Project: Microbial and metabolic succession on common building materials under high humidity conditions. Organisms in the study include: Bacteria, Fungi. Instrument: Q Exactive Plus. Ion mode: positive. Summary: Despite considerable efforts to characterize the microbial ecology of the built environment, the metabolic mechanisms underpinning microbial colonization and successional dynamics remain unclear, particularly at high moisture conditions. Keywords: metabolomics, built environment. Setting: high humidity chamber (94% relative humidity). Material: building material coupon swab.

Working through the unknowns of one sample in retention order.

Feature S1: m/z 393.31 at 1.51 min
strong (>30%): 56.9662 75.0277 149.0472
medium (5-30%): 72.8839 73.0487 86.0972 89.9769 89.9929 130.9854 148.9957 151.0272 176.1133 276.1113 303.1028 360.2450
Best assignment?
Reads as siloxane background ion. This scan alone may not settle the call. (p = 0.93)

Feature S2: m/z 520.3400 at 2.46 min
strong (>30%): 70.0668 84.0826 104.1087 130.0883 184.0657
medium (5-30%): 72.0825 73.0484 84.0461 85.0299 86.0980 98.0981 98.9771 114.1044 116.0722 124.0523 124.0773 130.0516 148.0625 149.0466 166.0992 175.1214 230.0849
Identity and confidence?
Reads as siloxane background ion. This scan alone may not settle the call. (p = 0.92)

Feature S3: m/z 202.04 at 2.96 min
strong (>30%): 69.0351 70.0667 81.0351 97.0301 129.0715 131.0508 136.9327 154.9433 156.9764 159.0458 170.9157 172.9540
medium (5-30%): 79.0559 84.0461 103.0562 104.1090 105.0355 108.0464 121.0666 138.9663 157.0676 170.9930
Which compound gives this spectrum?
Reads as inorganic or metal-containing ion. This scan alone may not settle the call. (p = 0.78)

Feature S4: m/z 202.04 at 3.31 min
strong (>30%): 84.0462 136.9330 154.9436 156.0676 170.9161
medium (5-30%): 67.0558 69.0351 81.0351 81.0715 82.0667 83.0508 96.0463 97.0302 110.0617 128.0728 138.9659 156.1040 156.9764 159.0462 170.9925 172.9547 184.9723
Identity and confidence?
Reads as inorganic or metal-containing ion. This scan alone may not settle the call. (p = 0.78)

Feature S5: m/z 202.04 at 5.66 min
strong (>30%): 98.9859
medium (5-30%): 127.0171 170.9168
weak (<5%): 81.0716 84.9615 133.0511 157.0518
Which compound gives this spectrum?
Reads as inorganic or metal-containing ion. This scan alone may not settle the call. (p = 0.78)

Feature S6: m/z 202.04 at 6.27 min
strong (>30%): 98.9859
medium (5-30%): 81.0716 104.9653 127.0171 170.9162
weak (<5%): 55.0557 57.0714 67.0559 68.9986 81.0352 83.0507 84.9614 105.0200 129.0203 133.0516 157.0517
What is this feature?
Reads as inorganic or metal-containing ion. This scan alone may not settle the call. (p = 0.78)

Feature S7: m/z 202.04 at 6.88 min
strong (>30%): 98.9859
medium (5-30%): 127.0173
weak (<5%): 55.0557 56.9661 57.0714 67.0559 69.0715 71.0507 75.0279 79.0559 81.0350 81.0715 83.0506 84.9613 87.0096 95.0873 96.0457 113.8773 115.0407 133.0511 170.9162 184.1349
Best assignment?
Reads as inorganic or metal-containing ion. This scan alone may not settle the call. (p = 0.78)

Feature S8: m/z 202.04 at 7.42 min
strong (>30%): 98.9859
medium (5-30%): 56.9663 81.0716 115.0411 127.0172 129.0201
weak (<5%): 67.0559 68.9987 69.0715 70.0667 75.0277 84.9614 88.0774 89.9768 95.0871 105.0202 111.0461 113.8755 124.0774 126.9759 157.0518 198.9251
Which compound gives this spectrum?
Reads as inorganic or metal-containing ion. This scan alone may not settle the call. (p = 0.78)

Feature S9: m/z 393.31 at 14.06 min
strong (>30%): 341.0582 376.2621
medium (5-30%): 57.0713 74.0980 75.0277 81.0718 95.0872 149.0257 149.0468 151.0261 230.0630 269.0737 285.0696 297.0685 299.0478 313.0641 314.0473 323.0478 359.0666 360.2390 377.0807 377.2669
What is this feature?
Reads as siloxane background ion. This scan alone may not settle the call. (p = 0.93)
